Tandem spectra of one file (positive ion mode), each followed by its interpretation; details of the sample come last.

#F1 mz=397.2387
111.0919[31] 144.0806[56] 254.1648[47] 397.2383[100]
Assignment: [M]+ of C26H29N4, probably Cc1c(C)[n+](CCc2c[nH]c3ccccc23)c(C)n1CCc1c[nH]c2ccccc12. Likely class: Indoles and derivatives. Retention 5.1 min.
Possible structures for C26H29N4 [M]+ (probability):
Cc1c(C)[n+](CCc2c[nH]c3ccccc23)c(C)n1CCc1c[nH]c2ccccc12, p=77%
not listed, p=23%
Annotated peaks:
m/z 397.2383 precursor
m/z 254.1648 C16H20N3+
m/z 144.0806 C10H10N+ (*CCc1c[nH]c2ccccc12)
m/z 111.0919 C6H11N2+

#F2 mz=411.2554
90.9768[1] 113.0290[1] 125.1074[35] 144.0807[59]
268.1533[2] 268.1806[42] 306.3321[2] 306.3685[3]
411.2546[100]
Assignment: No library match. Formula: undetermined. Small ions: 144.0807 C10H10N+, 125.1074 C7H13N2+. Retention 5.1 min.

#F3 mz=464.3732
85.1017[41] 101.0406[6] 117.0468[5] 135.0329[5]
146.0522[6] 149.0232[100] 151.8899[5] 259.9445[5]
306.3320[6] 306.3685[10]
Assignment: Ion C28H50NO4+, likely [M+NH4]+ of C28H46O4; structure open. Likely class: Benzene and substituted derivatives. Retention 5.2 min.
Possible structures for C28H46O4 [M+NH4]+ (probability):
Didecyl phthalate, CCCCCCCCCCOC(=O)c1ccccc1C(=O)OCCCCCCCCCC, p=30%
not listed, p=70%
Annotated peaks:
m/z 149.0232 C8H5O3+
m/z 85.1017 C6H13+

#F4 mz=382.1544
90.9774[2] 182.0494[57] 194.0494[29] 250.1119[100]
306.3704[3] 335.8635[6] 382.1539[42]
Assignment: [M+H]+ of C16H23N5O4S, probably CSc1nc(NCC=C(C)C)c2ncn(C3OC(CO)C(O)C3O)c2n1. Retention 5.2 min.
Possible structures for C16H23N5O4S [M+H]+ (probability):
CSc1nc(NCC=C(C)C)c2ncn(C3OC(CO)C(O)C3O)c2n1, p=77%
not listed, p=23%
Annotated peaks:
m/z 382.1539 precursor
m/z 250.1119 C11H16N5S+ (*n1cnc2c(NCC=C(C)C)nc(SC)nc21)
m/z 194.0494 C7H8N5S+
m/z 182.0494 C6H8N5S+

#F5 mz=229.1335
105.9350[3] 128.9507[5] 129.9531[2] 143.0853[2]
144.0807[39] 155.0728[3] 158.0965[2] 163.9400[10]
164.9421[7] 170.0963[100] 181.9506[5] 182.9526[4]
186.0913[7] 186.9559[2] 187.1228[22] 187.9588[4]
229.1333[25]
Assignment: [M+H]+ of C14H16N2O; a weak lead is CC(=O)N1CCc2c([nH]c3ccccc23)C1C or something close to it. Retention 5.4 min.
Possible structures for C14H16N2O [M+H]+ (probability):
CC(=O)N1CCc2c([nH]c3ccccc23)C1C, p=15%
not listed, p=85%
Annotated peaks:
m/z 229.1333 precursor
m/z 187.1228 C12H15N2+
m/z 186.0913 C12H12NO+
m/z 170.0963 C12H12N+
m/z 144.0807 C10H10N+

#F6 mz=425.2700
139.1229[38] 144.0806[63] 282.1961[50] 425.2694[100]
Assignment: Ion formula C28H33N4+; adduct and structure open. Likely class: Indoles and derivatives. Retention 5.4 min.
Possible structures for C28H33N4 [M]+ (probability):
CCCc1n(CCc2c[nH]c3ccccc23)c(C)c(C)[n+]1CCc1c[nH]c2ccccc12, p=20%
not listed, p=80%
Annotated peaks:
m/z 425.2694 precursor
m/z 282.1961 C18H24N3+
m/z 144.0806 C10H10N+
m/z 139.1229 C8H15N2+

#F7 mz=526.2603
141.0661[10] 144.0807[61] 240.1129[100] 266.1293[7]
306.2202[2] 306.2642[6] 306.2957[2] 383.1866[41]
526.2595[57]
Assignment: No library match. Formula: undetermined. Small ions: 144.0807 C10H10N+, 141.0661 C6H9N2O2+. Retention 5.4 min.

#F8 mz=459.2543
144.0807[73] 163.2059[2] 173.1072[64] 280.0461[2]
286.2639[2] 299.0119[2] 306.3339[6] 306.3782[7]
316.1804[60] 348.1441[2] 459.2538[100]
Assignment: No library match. Formula candidates: C31H31N4+, score 0.35. Small ions: 173.1072 C11H13N2+, 144.0807 C10H10N+. Retention 5.5 min.

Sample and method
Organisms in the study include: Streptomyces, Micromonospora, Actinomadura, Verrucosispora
MS platform: Q Exactive
Study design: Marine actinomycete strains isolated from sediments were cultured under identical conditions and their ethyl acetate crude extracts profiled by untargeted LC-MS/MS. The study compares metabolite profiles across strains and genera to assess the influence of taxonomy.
Method: Q Exactive, C18, positive mode
Medium: medium A1
Material: bacterial culture crude extract
Strain: PTE-083
Extract: ethyl acetate
Time: 7 days
Title: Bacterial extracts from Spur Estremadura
